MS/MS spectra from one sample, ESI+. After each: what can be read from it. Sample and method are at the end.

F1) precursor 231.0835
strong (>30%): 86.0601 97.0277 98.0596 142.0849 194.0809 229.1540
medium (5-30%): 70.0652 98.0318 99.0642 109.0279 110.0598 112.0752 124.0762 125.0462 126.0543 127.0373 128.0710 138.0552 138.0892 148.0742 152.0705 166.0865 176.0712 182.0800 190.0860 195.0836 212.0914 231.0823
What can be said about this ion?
Fragments with one fitting formula: 166.0865 C9H12NO2+, 152.0705 C8H10NO2+, 110.0598 C6H8NO+, 86.0601 C4H8NO+, 70.0652 C4H8N+. tR 0.4 min.

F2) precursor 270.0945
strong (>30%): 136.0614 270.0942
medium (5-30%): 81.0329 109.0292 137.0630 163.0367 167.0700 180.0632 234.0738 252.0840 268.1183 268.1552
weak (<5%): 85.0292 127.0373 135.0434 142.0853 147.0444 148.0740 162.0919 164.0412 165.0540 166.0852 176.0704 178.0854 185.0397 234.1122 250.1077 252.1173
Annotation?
Precursor loses H2O to 252.0840, 2 H2O to 234.0738. tR 0.4 min.

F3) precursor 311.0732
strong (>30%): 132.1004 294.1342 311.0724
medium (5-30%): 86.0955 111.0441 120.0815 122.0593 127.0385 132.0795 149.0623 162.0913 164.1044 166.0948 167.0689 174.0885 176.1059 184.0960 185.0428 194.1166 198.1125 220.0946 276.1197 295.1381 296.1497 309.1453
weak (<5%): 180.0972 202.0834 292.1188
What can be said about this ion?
Fragments with one fitting formula: 132.0795 C9H10N+, 127.0385 C6H7O3+, 111.0441 C6H7O2+, 86.0955 C5H12N+. Often a marker: 86.0955 (leucine or isoleucine immonium); isomers are possible. tR 0.4 min.

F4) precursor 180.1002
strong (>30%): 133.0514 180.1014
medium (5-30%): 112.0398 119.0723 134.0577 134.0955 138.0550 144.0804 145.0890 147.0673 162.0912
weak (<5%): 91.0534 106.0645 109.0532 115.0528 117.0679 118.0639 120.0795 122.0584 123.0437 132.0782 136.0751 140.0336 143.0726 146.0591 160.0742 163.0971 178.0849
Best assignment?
Precursor loses CH2O2 to 134.0955. Fragments with one fitting formula: 138.0550 C7H8NO2+, 134.0955 C9H12N+, 123.0437 C7H7O2+, 120.0795 C8H10N+, 118.0639 C8H8N+, 106.0645 C7H8N+, 91.0534 C7H7+. tR 0.4 min.

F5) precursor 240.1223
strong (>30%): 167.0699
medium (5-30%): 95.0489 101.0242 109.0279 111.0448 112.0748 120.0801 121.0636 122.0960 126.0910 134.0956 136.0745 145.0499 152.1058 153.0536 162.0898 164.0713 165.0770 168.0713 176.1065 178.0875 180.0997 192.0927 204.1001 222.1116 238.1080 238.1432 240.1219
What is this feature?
C12H18NO4+; most likely C12H17NO4 as [M+H]+. No structure assigned. Confidence 0.87. tR 0.5 min.
Peak assignments: 95.0489: C6H7O+; 109.0279: C6H5O2+; 112.0748: C6H10NO+; 120.0801: C8H10N+; 121.0636: C8H9O+; 122.0960: C8H12N+; 126.0910: C7H12NO+; 134.0956: C9H12N+; 136.0745: C8H10NO+; 145.0499: C6H9O4+ loss of C6H9N; 152.1058: C9H14NO+ loss of C3H4O3; 153.0536: C8H9O3+ loss of C4H9NO; 162.0898: C10H12NO+ loss of C2H6O3; 167.0699: C9H11O3+ loss of C3H7NO; 176.1065: C11H14NO+ loss of CH2O2 + H2O; 204.1001: C12H14NO2+ loss of 2 H2O; 222.1116: C12H16NO3+ loss of H2O; 240.1219: C12H18NO4+ precursor

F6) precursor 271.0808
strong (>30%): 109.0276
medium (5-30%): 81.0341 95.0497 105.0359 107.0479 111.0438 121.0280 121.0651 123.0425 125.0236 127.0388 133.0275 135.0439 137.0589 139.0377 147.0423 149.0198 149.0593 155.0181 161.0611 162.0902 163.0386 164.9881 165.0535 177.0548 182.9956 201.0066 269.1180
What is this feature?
Ion formula probably C12H15O7+. Confidence 0.62. tR 0.5 min.
Peak assignments: 81.0341: C5H5O+; 95.0497: C6H7O+; 107.0479: C7H7O+; 109.0276: C6H5O2+; 111.0438: C6H7O2+; 121.0280: C7H5O2+; 121.0651: C8H9O+; 125.0236: C6H5O3+; 127.0388: C6H7O3+; 133.0275: C8H5O2+; 135.0439: C8H7O2+; 137.0589: C8H9O2+; 139.0377: C7H7O3+; 149.0593: C9H9O2+; 155.0181: C3H7O7+; 163.0386: C9H7O3+; 165.0535: C9H9O3+; 177.0548: C10H9O3+ loss of C2H6O4

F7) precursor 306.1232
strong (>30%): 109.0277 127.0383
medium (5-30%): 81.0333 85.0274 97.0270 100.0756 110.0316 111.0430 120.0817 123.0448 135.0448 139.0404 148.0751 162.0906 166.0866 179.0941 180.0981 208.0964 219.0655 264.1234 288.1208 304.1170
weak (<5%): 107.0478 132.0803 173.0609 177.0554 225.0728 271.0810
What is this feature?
Fragments with one fitting formula: 100.0756 C5H10NO+, 85.0274 C4H5O2+, 81.0333 C5H5O+. tR 0.5 min.

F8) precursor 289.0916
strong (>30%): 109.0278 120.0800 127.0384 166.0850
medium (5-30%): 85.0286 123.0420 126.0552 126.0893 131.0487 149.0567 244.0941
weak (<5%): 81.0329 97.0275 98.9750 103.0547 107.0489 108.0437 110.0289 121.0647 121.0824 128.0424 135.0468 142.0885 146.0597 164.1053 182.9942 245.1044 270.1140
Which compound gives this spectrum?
Precursor loses C6H10O5 to 127.0384, C6H12O6 to 109.0278. Fragments with one fitting formula: 126.0552 C6H8NO2+, 120.0800 C8H10N+, 85.0286 C4H5O2+. Often a marker: 120.0800 (phenylalanine immonium); isomers are possible. tR 0.5 min.

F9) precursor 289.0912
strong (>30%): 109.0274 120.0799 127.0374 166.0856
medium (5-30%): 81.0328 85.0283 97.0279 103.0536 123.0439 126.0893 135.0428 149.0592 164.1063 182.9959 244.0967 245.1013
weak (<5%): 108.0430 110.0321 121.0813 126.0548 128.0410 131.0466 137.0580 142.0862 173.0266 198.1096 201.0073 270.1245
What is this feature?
Precursor loses C6H10O5 to 127.0374, C6H12O6 to 109.0274. Fragments with one fitting formula: 123.0439 C7H7O2+, 120.0799 C8H10N+, 85.0283 C4H5O2+. Often a marker: 120.0799 (phenylalanine immonium); isomers are possible. tR 0.6 min.

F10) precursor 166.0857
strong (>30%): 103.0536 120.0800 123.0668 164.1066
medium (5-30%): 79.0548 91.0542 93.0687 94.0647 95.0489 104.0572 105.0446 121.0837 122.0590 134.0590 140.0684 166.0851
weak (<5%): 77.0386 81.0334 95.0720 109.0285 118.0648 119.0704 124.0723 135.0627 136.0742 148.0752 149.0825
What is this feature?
C9H12NO2+; most likely C9H11NO2 as [M+H]+. No structure assigned. Confidence 0.90. tR 0.6 min.
Candidates for C9H11NO2 [M+H]+, with the chance of each: Phenylalanine, NC(Cc1ccccc1)C(=O)O (0.26); not listed (0.74)
Peak assignments: 79.0548: C6H7+ loss of C3H5NO2; 91.0542: C7H7+ loss of C2H5NO2; 93.0687: C7H9+ loss of C2H3NO2; 94.0647: C6H8N+ loss of C3H4O2; 95.0489: C6H7O+ loss of C3H5NO; 103.0536: C8H7+ loss of CH5NO2; 120.0800: C8H10N+ loss of CH2O2; 122.0590: C7H8NO+ loss of C2H4O; 123.0668: C7H9NO+•; 134.0590: C8H8NO+ loss of CH4O; 148.0752: C9H10NO+ loss of H2O; 166.0851: C9H12NO2+ precursor

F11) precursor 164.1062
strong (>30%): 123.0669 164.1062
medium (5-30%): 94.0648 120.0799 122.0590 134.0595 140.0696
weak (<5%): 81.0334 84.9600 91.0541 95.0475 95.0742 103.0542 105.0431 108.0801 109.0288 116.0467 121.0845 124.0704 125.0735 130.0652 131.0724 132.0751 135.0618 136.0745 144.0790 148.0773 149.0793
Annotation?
C10H14NO+; most likely C10H13NO as [M+H]+. No structure assigned. Confidence 0.89. tR 0.6 min.
Peak assignments: 81.0334: C5H5O+ loss of C5H9N; 91.0541: C7H7+ loss of C3H7NO; 94.0648: C6H8N+ loss of C4H6O; 103.0542: C8H7+ loss of C2H7NO; 120.0799: C8H10N+ loss of C2H4O; 122.0590: C7H8NO+ loss of C3H6; 123.0669: C7H9NO+•; 134.0595: C8H8NO+ loss of C2H6; 136.0745: C8H10NO+ loss of C2H4; 164.1062: C10H14NO+ precursor

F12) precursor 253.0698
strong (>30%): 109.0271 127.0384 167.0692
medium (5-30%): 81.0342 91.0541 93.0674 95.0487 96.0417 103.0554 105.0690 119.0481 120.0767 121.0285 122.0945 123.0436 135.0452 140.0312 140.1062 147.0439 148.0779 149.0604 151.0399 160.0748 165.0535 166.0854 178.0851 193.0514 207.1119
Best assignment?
Ion formula probably C12H13O6+. Confidence 0.86. tR 0.6 min.
Peak assignments: 81.0342: C5H5O+; 91.0541: C7H7+; 95.0487: C6H7O+; 105.0690: C8H9+; 109.0271: C6H5O2+; 119.0481: C8H7O+; 121.0285: C7H5O2+; 123.0436: C7H7O2+; 127.0384: C6H7O3+; 147.0439: C9H7O2+; 165.0535: C9H9O3+ loss of C3H4O3; 167.0692: C9H11O3+ loss of C3H2O3

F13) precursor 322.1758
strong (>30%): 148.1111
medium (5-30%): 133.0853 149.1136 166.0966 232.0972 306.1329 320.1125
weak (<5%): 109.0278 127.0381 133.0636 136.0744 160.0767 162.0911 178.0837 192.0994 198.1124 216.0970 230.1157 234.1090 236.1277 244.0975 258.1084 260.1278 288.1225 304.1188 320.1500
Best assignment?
Ion formula probably C16H24N3O4+. Confidence 0.60. tR 0.7 min.
Peak assignments: 148.1111: C10H14N+; 166.0966: C8H12N3O+; 216.0970: C8H14N3O4+

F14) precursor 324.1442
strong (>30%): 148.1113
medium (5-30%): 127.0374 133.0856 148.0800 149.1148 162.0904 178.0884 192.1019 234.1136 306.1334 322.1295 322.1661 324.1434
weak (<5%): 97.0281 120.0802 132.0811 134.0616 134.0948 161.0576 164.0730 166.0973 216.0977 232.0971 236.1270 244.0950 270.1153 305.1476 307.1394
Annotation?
C16H22NO6+; most likely C16H21NO6 as [M+H]+. No structure assigned. Confidence 0.71. tR 0.7 min.
Peak assignments: 120.0802: C8H10N+; 133.0856: C6H13O3+; 148.1113: C10H14N+; 162.0904: C10H12NO+; 192.1019: C11H14NO2+; 232.0971: C13H14NO3+ loss of C3H8O3; 306.1334: C16H20NO5+ loss of H2O; 324.1434: C16H22NO6+ precursor

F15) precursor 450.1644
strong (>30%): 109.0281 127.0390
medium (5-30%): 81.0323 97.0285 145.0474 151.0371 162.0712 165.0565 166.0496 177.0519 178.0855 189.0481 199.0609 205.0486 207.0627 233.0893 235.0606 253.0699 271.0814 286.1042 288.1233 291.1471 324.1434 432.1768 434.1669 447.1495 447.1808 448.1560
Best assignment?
Fragments with one fitting formula: 127.0390 C6H7O3+, 109.0281 C6H5O2+, 97.0285 C5H5O2+. Candidate ion formulas, none certain: C24H24N3O6+ 0.10. tR 0.7 min.

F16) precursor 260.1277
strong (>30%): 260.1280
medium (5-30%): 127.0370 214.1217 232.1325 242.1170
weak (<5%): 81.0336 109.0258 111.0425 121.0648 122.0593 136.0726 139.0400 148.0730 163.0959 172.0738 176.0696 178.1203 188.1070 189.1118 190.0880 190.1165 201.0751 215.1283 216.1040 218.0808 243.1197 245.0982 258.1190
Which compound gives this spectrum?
Ion formula C15H18NO3+; adduct and structure open. tR 0.8 min.

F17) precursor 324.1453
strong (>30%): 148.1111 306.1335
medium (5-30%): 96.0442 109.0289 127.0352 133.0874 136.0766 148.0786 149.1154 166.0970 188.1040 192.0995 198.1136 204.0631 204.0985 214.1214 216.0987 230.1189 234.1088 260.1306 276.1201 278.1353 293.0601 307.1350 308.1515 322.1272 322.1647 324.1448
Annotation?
Ion formula probably C16H22NO6+. A better scan would help confirm this. Confidence 0.84. tR 0.8 min.
Peak assignments: 96.0442: C5H6NO+; 109.0289: C6H5O2+; 148.1111: C10H14N+; 214.1214: C14H16NO+; 306.1335: C16H20NO5+ loss of H2O; 324.1448: C16H22NO6+ precursor

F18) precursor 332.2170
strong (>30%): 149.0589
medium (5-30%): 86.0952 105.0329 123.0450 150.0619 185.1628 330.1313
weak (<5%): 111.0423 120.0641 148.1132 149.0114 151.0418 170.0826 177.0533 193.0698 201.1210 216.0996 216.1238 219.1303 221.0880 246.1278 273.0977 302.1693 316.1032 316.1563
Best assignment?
Ion formula probably C15H30N3O5+. A better scan would help confirm this. Confidence 0.83. tR 0.8 min.
Candidates for C15H29N3O5 [M+H]+, with the chance of each: Marimastat, CNC(=O)C(NC(=O)C(CC(C)C)C(O)C(=O)NO)C(C)(C)C (0.13); Leu-Thr-Val, CC(C)CC(N)C(=O)NC(C(=O)NC(C(=O)O)C(C)C)C(C)O (0.06); Leu-Val-Thr, CC(C)CC(N)C(=O)NC(C(=O)NC(C(=O)O)C(C)O)C(C)C (0.04); Ile-Ile-Ser, CCC(C)C(N)C(=O)NC(C(=O)NC(CO)C(=O)O)C(C)CC (0.04); not listed (0.73)
Peak assignments: 86.0952: C5H12N+; 105.0329: C7H5O+; 149.0589: C9H9O2+

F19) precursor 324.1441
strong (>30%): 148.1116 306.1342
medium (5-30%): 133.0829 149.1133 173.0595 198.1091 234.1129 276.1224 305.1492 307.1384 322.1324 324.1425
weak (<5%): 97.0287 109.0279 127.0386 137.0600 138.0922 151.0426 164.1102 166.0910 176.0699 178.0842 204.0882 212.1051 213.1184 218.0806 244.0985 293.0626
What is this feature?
C16H22NO6+; most likely C16H21NO6 as [M+H]+. No structure assigned. Confidence 0.71. tR 0.9 min.
Peak assignments: 97.0287: C5H5O2+; 109.0279: C6H5O2+; 148.1116: C10H14N+; 173.0595: C11H9O2+; 212.1051: C14H14NO+; 218.0806: C12H12NO3+; 276.1224: C15H18NO4+ loss of CH4O2; 324.1425: C16H22NO6+ precursor

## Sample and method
Source given for the study: food metagenome
MS platform: maXis
Material: Balsamic_vinegar
Setting: liquid
Food category: food_source_plant
Method: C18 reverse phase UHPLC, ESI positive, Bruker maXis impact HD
Extract: ethanol-water (9:1)
Data set: GFOP - Food - Beverage - Data set 1
MassIVE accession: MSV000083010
